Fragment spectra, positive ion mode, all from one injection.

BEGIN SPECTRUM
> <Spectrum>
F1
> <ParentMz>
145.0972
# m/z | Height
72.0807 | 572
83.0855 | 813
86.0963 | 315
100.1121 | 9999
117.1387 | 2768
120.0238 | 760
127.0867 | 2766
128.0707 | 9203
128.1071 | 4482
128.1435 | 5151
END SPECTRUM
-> Ion formula C6H13N2O2+; adduct and structure open. Some main peaks are unassigned, so the spectrum may be mixed. Eluted at 13.2 min.

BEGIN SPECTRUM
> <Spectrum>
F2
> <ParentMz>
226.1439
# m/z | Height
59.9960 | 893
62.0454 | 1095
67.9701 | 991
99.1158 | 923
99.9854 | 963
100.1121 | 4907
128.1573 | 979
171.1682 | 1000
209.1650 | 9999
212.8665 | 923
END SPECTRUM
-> Likely formula C12H19NO3 ([M+H]+, ion C12H20NO3+). Some main peaks are unassigned, so the spectrum may be mixed. Eluted at 13.4 min.

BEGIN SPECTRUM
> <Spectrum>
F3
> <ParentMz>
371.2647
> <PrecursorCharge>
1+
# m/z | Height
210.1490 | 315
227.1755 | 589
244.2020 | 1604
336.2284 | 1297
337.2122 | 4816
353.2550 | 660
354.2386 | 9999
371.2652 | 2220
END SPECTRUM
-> Tentatively N'-[6-[(6-amino-6-oxohexanoyl)amino]hexyl]hexanediamide, NC(=O)CCCCC(=O)NCCCCCCNC(=O)CCCCC(N)=O or a related isomer (C18H34N4O4, [M+H]+). (p = 0.50). Eluted at 13.4 min.
Annotated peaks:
227.1755 = C12H23N2O2+
244.2020 = C12H26N3O2+
336.2284 = C18H30N3O3+
353.2550 = C18H33N4O3+
354.2386 = C18H32N3O4+
371.2652 = precursor
Ranked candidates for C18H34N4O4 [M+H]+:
N'-[6-[(6-amino-6-oxohexanoyl)amino]hexyl]hexanediamide, NC(=O)CCCCC(=O)NCCCCCCNC(=O)CCCCC(N)=O, p=23%
something else, p=77%

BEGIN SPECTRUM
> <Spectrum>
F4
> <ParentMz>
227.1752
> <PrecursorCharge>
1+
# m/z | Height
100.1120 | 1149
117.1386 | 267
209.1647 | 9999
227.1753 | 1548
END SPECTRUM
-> Likely formula C12H22N2O2 ([M+H]+, ion C12H23N2O2+). (p = 0.80). Eluted at 13.5 min.
Annotated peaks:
100.1120 = C6H14N+
209.1647 = C12H21N2O+
227.1753 = precursor
Ranked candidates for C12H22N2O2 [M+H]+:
1,8-diazacyclotetradecane-2,7-dione, O=C1CCCCC(=O)NCCCCCCN1, p=23%
something else, p=77%

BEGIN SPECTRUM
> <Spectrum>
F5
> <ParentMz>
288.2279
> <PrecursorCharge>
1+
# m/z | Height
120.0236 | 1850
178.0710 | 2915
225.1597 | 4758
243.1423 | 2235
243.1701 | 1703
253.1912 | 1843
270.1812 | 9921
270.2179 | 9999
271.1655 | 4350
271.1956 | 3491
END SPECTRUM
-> Tentative composition C14H30N3O3+. Some main peaks are unassigned, so the spectrum may be mixed. Eluted at 13.5 min.

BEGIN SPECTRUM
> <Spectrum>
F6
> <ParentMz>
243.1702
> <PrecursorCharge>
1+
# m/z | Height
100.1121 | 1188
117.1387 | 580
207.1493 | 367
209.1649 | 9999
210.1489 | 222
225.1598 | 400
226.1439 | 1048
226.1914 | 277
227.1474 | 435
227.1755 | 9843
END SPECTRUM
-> Tentative composition C12H23N2O3+. Eluted at 13.6 min.

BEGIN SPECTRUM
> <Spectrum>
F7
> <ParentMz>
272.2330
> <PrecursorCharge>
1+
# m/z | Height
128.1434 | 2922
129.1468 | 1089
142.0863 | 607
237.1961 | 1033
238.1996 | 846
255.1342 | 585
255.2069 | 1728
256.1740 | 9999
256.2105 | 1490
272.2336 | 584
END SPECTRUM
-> Precursor loses NH3 to 255.2069, H2O + NH3 to 237.1961. Low-mass fragments fit 128.1434 C8H18N+. No confident formula. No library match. Eluted at 13.7 min.

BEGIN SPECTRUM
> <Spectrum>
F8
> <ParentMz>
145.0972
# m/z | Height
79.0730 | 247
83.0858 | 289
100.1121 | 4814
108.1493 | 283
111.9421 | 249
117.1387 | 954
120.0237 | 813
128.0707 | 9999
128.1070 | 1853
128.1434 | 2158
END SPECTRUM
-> [M+H]+ of C6H12N2O2; best candidate, uncertain: Adipamide, NC(=O)CCCCC(N)=O. (p = 0.64). Eluted at 13.8 min.
Annotated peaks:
128.0707 = C6H10NO2+
Ranked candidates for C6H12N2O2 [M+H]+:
Adipamide, NC(=O)CCCCC(N)=O, p=64%
something else, p=36%

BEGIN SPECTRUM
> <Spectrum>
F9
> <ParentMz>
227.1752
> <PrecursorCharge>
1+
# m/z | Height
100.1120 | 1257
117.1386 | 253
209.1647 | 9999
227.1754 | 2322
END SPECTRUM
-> Likely formula C12H22N2O2 ([M+H]+, ion C12H23N2O2+). (p = 0.80). Eluted at 13.9 min.
Annotated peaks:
100.1120 = C6H14N+
209.1647 = C12H21N2O+
227.1754 = precursor
Ranked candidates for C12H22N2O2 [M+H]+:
1,8-diazacyclotetradecane-2,7-dione, O=C1CCCCC(=O)NCCCCCCN1, p=23%
something else, p=77%

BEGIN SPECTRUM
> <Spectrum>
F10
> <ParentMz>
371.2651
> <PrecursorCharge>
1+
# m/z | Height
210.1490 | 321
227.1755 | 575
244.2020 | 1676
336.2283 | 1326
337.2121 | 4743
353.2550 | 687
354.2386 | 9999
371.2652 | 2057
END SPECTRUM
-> Tentatively N'-[6-[(6-amino-6-oxohexanoyl)amino]hexyl]hexanediamide, NC(=O)CCCCC(=O)NCCCCCCNC(=O)CCCCC(N)=O or a related isomer (C18H34N4O4, [M+H]+). (p = 0.50). Eluted at 14.0 min.
Annotated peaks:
227.1755 = C12H23N2O2+
244.2020 = C12H26N3O2+
336.2283 = C18H30N3O3+
353.2550 = C18H33N4O3+
354.2386 = C18H32N3O4+
371.2652 = precursor
Ranked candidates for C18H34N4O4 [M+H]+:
N'-[6-[(6-amino-6-oxohexanoyl)amino]hexyl]hexanediamide, NC(=O)CCCCC(=O)NCCCCCCNC(=O)CCCCC(N)=O, p=23%
something else, p=77%

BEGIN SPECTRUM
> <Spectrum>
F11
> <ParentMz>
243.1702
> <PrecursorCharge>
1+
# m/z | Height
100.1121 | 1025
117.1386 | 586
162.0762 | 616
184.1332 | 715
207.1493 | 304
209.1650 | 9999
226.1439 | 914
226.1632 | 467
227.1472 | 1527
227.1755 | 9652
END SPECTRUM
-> Tentative composition C12H23N2O3+. Eluted at 14.2 min.

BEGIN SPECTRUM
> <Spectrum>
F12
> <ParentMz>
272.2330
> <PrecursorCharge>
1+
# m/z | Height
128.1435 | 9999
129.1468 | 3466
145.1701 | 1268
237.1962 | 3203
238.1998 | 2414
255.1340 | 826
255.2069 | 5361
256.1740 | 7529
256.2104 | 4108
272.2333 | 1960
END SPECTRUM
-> Reads as inorganic or metal-containing ion. A better scan would help confirm this. (p = 0.51). Eluted at 14.2 min.

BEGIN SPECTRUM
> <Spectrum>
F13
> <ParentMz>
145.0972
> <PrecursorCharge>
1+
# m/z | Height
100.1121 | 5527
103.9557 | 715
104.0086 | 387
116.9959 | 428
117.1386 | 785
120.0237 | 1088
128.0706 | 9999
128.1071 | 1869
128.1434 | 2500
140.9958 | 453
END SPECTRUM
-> [M+H]+ of C6H12N2O2; best candidate, uncertain: Adipamide, NC(=O)CCCCC(N)=O. Some main peaks are unassigned, so the spectrum may be mixed. Eluted at 14.4 min.

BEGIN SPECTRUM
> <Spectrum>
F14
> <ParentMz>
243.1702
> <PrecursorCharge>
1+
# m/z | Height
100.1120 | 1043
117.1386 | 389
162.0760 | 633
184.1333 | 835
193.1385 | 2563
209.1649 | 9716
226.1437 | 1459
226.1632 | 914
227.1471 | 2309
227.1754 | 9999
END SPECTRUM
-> Tentative composition C12H23N2O3+. Eluted at 14.7 min.

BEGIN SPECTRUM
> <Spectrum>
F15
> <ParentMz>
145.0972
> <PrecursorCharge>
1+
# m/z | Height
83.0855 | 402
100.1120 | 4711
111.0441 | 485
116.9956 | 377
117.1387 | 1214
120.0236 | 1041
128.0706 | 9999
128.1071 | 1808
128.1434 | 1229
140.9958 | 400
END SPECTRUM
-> [M+H]+ of C6H12N2O2; best candidate, uncertain: Adipamide, NC(=O)CCCCC(N)=O. Some main peaks are unassigned, so the spectrum may be mixed. Eluted at 14.9 min.

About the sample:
Source given for the study: environmental samples
Instrument: LTQ Orbitrap Velos Pro
Study design: Stream water from hydraulic-fracturing-impacted and unimpacted streams was amended with the biocide DBNPA and incubated in microcosms. The study looks for DBNPA degradation products and brominated by-products over time in biotic and abiotic microcosms.
Material: stream water
Setting: East Elk stream
Treatment: DBNPA biocide
Microcosm type: abiotic
Health: hydraulic fracturing unimpacted
Time: day 0
Title: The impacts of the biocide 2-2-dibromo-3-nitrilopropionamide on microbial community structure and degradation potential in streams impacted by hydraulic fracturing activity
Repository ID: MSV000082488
